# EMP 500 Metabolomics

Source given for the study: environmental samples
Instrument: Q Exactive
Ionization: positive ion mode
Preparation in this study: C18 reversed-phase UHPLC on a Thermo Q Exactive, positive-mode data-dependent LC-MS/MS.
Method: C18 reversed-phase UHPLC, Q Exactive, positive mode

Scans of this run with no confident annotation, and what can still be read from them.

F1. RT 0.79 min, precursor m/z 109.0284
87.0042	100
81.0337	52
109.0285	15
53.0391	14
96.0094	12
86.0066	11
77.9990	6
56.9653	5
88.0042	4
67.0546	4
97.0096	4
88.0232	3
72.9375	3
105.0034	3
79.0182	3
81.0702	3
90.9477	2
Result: Ion formula C6H5O2+; adduct and structure open. Much of the strong signal is not assigned to this ion.

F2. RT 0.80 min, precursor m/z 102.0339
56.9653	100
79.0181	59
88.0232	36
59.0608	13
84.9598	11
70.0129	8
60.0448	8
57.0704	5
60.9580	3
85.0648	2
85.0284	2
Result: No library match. Formula: undetermined.

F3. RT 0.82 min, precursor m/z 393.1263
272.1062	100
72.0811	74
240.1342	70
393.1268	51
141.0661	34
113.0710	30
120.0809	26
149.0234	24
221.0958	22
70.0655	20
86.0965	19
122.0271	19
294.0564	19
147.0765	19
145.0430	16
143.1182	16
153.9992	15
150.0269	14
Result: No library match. Formula: undetermined. Low-mass fragments fit 147.0765 C5H11N2O3+, 143.1182 C7H15N2O+, 120.0809 C8H10N+, 113.0710 C5H9N2O+, 86.0965 C5H12N+, 72.0811 C4H10N+, 70.0655 C4H8N+. Commonly read as 120.0809 (phenylalanine immonium), 86.0965 (leucine or isoleucine immonium), 70.0655 (proline immonium), though other structures fit.

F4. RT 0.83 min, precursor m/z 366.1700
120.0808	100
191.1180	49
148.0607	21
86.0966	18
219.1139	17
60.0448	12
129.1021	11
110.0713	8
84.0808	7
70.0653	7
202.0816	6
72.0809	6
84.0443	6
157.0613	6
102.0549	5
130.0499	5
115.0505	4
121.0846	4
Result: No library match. Formula: undetermined. Low-mass fragments fit 120.0808 C8H10N+, 102.0549 C4H8NO2+, 86.0966 C5H12N+, 84.0808 C5H10N+, 84.0443 C4H6NO+, 72.0809 C4H10N+, 70.0653 C4H8N+, 60.0448 C2H6NO+. Commonly read as 120.0808 (phenylalanine immonium), 86.0966 (leucine or isoleucine immonium), though other structures fit.

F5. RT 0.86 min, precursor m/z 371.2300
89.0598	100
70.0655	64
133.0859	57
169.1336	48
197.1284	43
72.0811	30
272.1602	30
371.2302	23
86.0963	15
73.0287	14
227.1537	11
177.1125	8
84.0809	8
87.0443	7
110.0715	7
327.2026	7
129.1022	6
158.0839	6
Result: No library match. Formula: undetermined. Low-mass fragments fit 89.0598 C4H9O2+, 87.0443 C4H7O2+, 86.0963 C5H12N+, 84.0809 C5H10N+, 73.0287 C3H5O2+, 72.0811 C4H10N+, 70.0655 C4H8N+. Commonly read as 89.0598 (polyethylene glycol unit), 86.0963 (leucine or isoleucine immonium), 70.0655 (proline immonium), though other structures fit.

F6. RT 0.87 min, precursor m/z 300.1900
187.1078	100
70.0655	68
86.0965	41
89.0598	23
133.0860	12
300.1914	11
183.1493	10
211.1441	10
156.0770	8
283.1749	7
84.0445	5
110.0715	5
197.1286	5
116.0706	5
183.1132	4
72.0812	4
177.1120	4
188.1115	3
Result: C14H26N3O4+; most likely C14H25N3O4 as [M+H]+. No structure assigned. Estimated probability 0.97.
Chance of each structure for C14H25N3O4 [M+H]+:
Ile-Pro-Ala, CCC(C)C(N)C(=O)N1CCCC1C(=O)NC(C)C(=O)O, p=16%
Leu-Pro-Ala, CC(C)CC(N)C(=O)N1CCCC1C(=O)NC(C)C(=O)O, p=11%
not listed, p=73%
Peak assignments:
70.0655 = C4H8N+
84.0445 = C4H6NO+
86.0965 = C5H12N+
110.0715 = C5H8N3+
116.0706 = C5H10NO2+
156.0770 = C6H10N3O2+
183.1132 = C9H15N2O2+
183.1493 = C10H19N2O+
187.1078 = C8H15N2O3+
197.1286 = C10H17N2O2+
211.1441 = C11H19N2O2+
300.1914 = C14H26N3O4+ precursor

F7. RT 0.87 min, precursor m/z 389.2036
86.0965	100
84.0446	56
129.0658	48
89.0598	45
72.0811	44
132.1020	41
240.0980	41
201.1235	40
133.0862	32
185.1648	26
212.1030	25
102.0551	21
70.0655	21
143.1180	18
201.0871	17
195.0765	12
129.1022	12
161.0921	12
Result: C16H29N4O7+; most likely C16H28N4O7 as [M+H]+. No structure assigned. Estimated probability 0.80.
Peak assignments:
70.0655 = C4H8N+
72.0811 = C4H10N+
84.0446 = C4H6NO+
86.0965 = C5H12N+
89.0598 = C4H9O2+
102.0551 = C4H8NO2+
129.0658 = C5H9N2O2+
129.1022 = C6H13N2O+
132.1020 = C6H14NO2+
133.0862 = C6H13O3+
143.1180 = C7H15N2O+
161.0921 = C6H13N2O3+
185.1648 = C10H21N2O+
195.0765 = C9H11N2O3+
201.0871 = C8H13N2O4+
201.1235 = C9H17N2O3+
212.1030 = C9H14N3O3+
240.0980 = C10H14N3O4+

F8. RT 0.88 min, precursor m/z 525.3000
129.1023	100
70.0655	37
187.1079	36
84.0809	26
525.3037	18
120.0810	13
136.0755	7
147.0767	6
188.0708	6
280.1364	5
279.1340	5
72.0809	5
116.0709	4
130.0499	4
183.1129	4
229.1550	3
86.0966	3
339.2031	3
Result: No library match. Candidate ion formulas, none certain: C27H45N2O6S+, score 0.10. Low-mass fragments fit 120.0810 C8H10N+, 84.0809 C5H10N+, 72.0809 C4H10N+, 70.0655 C4H8N+. Commonly read as 84.0809 (lysine or pipecolate immonium), 70.0655 (proline immonium), though other structures fit.

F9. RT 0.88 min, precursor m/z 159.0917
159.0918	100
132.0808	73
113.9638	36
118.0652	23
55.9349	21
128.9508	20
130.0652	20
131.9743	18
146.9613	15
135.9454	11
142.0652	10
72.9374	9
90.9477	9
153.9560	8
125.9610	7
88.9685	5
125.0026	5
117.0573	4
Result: Ion formula C10H11N2+; adduct and structure open.

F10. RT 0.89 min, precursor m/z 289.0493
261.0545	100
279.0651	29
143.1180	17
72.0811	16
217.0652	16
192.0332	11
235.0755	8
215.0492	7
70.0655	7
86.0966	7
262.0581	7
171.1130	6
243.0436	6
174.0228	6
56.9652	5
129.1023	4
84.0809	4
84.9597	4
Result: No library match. Candidate ion formulas, none certain: C10H13N2O6S+, score 0.36; C12H15Cl2N2O2+, score 0.26. Mass differences fit CO to 261.0545. Low-mass fragments fit 86.0966 C5H12N+, 72.0811 C4H10N+, 70.0655 C4H8N+.

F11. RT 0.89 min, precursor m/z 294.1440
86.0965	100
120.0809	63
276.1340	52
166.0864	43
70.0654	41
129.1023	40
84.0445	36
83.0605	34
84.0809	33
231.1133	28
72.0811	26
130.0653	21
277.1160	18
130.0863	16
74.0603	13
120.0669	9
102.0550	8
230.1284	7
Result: [M+H]+ of C14H19N3O4; a weak lead is Gln-Phe, NC(=O)CCC(N)C(=O)NC(Cc1ccccc1)C(=O)O or something close to it. Estimated probability 0.52.
Chance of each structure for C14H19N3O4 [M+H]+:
Gln-Phe, NC(=O)CCC(N)C(=O)NC(Cc1ccccc1)C(=O)O, p=42%
Phe-Gln, NC(=O)CCC(NC(=O)C(N)Cc1ccccc1)C(=O)O, p=3%
not listed, p=55%
Peak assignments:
70.0654 = C4H8N+
72.0811 = C4H10N+
74.0603 = C3H8NO+
83.0605 = C4H7N2+
84.0445 = C4H6NO+
84.0809 = C5H10N+
86.0965 = C5H12N+
102.0550 = C4H8NO2+
120.0809 = C8H10N+
129.1023 = C6H13N2O+
130.0653 = C9H8N+
130.0863 = C6H12NO2+
166.0864 = C9H12NO2+
230.1284 = C13H16N3O+
231.1133 = C13H15N2O2+
276.1340 = C14H18N3O3+

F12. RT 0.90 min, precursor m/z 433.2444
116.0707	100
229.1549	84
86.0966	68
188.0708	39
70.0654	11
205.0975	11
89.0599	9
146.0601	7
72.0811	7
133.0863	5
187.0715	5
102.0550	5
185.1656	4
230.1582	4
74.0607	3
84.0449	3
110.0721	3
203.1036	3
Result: Tentative composition C22H33N4O5+. This spectrum alone may not be enough to confirm it. Estimated probability 0.67.
Peak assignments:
70.0654 = C4H8N+
72.0811 = C4H10N+
86.0966 = C5H12N+
102.0550 = C4H8NO2+
116.0707 = C5H10NO2+
146.0601 = C9H8NO+
185.1656 = C10H21N2O+
187.0715 = C7H11N2O4+
188.0708 = C11H10NO2+
205.0975 = C11H13N2O2+
229.1549 = C11H21N2O3+

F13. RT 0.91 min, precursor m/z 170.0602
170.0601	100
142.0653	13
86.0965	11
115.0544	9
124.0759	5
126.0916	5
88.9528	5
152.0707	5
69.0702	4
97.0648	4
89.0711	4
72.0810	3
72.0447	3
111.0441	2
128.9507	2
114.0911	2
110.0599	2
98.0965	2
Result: Tentative composition C11H8NO+.

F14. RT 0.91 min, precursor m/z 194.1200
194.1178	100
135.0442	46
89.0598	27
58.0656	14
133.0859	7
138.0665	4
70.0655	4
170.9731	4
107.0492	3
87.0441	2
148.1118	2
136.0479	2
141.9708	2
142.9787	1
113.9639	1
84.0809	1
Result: C11H16NO2+; most likely C11H15NO2 as [M+H]+. No structure assigned. Estimated probability 0.82.
Chance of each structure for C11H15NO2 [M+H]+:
Butyl 4-aminobenzoate, CCCCOC(=O)c1ccc(N)cc1, p=20%
pentyl pyridine-4-carboxylate, CCCCCOC(=O)c1ccncc1, p=4%
not listed, p=76%
Peak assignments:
58.0656 = C3H8N+
70.0655 = C4H8N+
87.0441 = C4H7O2+
107.0492 = C7H7O+
135.0442 = C8H7O2+
148.1118 = C10H14N+
194.1178 = C11H16NO2+ precursor

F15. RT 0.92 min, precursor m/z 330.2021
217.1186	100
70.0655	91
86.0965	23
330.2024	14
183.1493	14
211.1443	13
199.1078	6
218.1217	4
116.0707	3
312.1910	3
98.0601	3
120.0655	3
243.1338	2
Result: [M+H]+ of C15H27N3O5; a weak lead is Ile-Pro-Thr, CCC(C)C(N)C(=O)N1CCCC1C(=O)NC(C(=O)O)C(C)O or something close to it. Estimated probability 0.61.
Chance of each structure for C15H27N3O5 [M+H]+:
Ile-Pro-Thr, CCC(C)C(N)C(=O)N1CCCC1C(=O)NC(C(=O)O)C(C)O, p=61%
Leu-Pro-Thr, CC(C)CC(N)C(=O)N1CCCC1C(=O)NC(C(=O)O)C(C)O, p=12%
not listed, p=27%
Peak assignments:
70.0655 = C4H8N+
86.0965 = C5H12N+
183.1493 = C10H19N2O+
199.1078 = C9H15N2O3+
211.1443 = C11H19N2O2+
217.1186 = C9H17N2O4+
330.2024 = C15H28N3O5+ precursor

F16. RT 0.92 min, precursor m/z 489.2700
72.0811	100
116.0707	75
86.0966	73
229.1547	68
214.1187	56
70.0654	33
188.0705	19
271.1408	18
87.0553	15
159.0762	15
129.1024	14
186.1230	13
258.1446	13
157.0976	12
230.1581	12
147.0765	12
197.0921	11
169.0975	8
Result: Tentative composition C25H37N4O6+. Estimated probability 0.57.
Peak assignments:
70.0654 = C4H8N+
72.0811 = C4H10N+
86.0966 = C5H12N+
87.0553 = C3H7N2O+
116.0707 = C5H10NO2+
129.1024 = C6H13N2O+
147.0765 = C5H11N2O3+
157.0976 = C7H13N2O2+
159.0762 = C6H11N2O3+
169.0975 = C8H13N2O2+
186.1230 = C8H16N3O2+
188.0705 = C11H10NO2+
197.0921 = C9H13N2O3+
214.1187 = C9H16N3O3+
229.1547 = C11H21N2O3+
258.1446 = C11H20N3O4+
271.1408 = C11H19N4O4+

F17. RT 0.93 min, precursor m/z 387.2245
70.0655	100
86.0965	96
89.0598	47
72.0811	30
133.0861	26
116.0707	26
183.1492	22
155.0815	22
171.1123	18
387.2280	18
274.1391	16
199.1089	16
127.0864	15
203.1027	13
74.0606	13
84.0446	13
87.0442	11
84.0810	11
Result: Tentative composition C17H31N4O6+. Estimated probability 0.69.
Peak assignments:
70.0655 = C4H8N+
72.0811 = C4H10N+
74.0606 = C3H8NO+
84.0446 = C4H6NO+
84.0810 = C5H10N+
86.0965 = C5H12N+
87.0442 = C4H7O2+
89.0598 = C4H9O2+
116.0707 = C5H10NO2+
127.0864 = C6H11N2O+
133.0861 = C6H13O3+
155.0815 = C7H11N2O2+
171.1123 = C8H15N2O2+
183.1492 = C10H19N2O+
199.1089 = C9H15N2O3+
203.1027 = C8H15N2O4+
274.1391 = C11H20N3O5+
387.2280 = C17H31N4O6+ precursor

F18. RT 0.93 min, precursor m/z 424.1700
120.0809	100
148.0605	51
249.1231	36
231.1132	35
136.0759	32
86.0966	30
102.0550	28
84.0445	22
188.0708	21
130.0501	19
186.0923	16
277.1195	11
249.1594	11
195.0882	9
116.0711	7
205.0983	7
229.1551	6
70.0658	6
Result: [M+H]+ of C19H25N3O8; a weak lead is Phe-Glu-Glu, NC(Cc1ccccc1)C(=O)NC(CCC(=O)O)C(=O)NC(CCC(=O)O)C(=O)O or something close to it. Estimated probability 0.52.
Chance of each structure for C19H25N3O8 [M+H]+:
Phe-Glu-Glu, NC(Cc1ccccc1)C(=O)NC(CCC(=O)O)C(=O)NC(CCC(=O)O)C(=O)O, p=39%
Glu-Phe-Glu, NC(CCC(=O)O)C(=O)NC(Cc1ccccc1)C(=O)NC(CCC(=O)O)C(=O)O, p=9%
not listed, p=52%
Peak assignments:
70.0658 = C4H8N+
84.0445 = C4H6NO+
86.0966 = C5H12N+
102.0550 = C4H8NO2+
116.0711 = C5H10NO2+
120.0809 = C8H10N+
130.0501 = C5H8NO3+
136.0759 = C8H10NO+
148.0605 = C5H10NO4+
186.0923 = C12H12NO+
188.0708 = C11H10NO2+
205.0983 = C11H13N2O2+
229.1551 = C11H21N2O3+
231.1132 = C13H15N2O2+
249.1231 = C13H17N2O3+
249.1594 = C14H21N2O2+
277.1195 = C14H17N2O4+

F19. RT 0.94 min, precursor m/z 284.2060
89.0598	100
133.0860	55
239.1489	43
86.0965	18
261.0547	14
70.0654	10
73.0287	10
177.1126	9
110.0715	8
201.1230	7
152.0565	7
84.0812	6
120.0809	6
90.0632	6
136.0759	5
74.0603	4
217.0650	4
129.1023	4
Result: C12H30NO6+; most likely C12H26O6 as [M+NH4]+. No structure assigned. Estimated probability 0.88.
Chance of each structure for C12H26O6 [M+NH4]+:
3,6,9,12,15-Pentaoxaheptadecan-1-ol, CCOCCOCCOCCOCCOCCO, p=53%
not listed, p=47%
Peak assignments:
73.0287 = C3H5O2+
89.0598 = C4H9O2+
133.0860 = C6H13O3+
239.1489 = C10H23O6+

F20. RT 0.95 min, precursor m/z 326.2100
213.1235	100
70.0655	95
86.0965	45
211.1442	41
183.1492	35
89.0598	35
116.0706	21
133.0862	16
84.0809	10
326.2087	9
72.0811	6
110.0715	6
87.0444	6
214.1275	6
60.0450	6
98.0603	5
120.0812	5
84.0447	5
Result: C16H28N3O4+; most likely C16H27N3O4 as [M+H]+. No structure assigned. Estimated probability 0.75.
Chance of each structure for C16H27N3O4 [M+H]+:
Ile-Pro-Pro, CCC(C)C(N)C(=O)N1CCCC1C(=O)N1CCCC1C(=O)O, p=18%
Leu-Pro-Pro, CC(C)CC(N)C(=O)N1CCCC1C(=O)N1CCCC1C(=O)O, p=11%
not listed, p=71%
Peak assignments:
60.0450 = C2H6NO+
70.0655 = C4H8N+
72.0811 = C4H10N+
84.0447 = C4H6NO+
84.0809 = C5H10N+
86.0965 = C5H12N+
87.0444 = C4H7O2+
98.0603 = C5H8NO+
110.0715 = C5H8N3+
116.0706 = C5H10NO2+
120.0812 = C8H10N+
183.1492 = C10H19N2O+
211.1442 = C11H19N2O2+
213.1235 = C10H17N2O3+
326.2087 = C16H28N3O4+ precursor

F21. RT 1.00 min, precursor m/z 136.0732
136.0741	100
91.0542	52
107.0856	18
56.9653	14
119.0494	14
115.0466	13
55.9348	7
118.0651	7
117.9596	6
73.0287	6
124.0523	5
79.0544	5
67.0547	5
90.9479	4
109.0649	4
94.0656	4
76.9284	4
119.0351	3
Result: Ion formula C6H11NNaO+; adduct and structure open. Another ion of the same compound would help confirm this.

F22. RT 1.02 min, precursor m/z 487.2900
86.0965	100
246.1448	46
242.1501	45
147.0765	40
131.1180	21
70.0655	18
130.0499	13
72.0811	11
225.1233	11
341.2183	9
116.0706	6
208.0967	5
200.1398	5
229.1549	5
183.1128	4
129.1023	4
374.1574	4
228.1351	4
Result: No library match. Formula: undetermined. Low-mass fragments fit 147.0765 C5H11N2O3+, 130.0499 C5H8NO3+, 116.0706 C5H10NO2+, 86.0965 C5H12N+, 72.0811 C4H10N+, 70.0655 C4H8N+. Commonly read as 86.0965 (leucine or isoleucine immonium), 70.0655 (proline immonium), though other structures fit.

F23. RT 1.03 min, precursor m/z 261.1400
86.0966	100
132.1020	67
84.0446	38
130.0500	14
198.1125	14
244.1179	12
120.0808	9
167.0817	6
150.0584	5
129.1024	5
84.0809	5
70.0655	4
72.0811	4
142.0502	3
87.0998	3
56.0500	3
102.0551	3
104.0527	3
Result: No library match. Formula: undetermined. Low-mass fragments fit 86.0966 C5H12N+, 84.0446 C4H6NO+. Commonly read as 86.0966 (leucine or isoleucine immonium), 84.0446 (glutamate or glutamine fragment), though other structures fit.

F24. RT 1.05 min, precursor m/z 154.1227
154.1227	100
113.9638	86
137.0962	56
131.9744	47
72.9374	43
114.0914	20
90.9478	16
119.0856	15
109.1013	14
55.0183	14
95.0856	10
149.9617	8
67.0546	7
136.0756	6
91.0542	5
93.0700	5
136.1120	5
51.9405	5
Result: Reads as inorganic or metal-containing ion. Estimated probability 0.80.

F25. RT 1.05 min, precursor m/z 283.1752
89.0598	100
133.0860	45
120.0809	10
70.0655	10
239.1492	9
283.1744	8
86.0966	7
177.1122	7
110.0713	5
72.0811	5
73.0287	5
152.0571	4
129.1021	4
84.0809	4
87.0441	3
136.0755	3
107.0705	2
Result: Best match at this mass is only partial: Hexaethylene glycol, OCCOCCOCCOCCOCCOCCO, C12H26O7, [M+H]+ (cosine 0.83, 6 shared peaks). Candidate ion formulas, none certain: C12H27O7+, score 0.36. Low-mass fragments fit 120.0809 C8H10N+, 89.0598 C4H9O2+, 86.0966 C5H12N+, 70.0655 C4H8N+. Commonly read as 89.0598 (polyethylene glycol unit), though other structures fit.
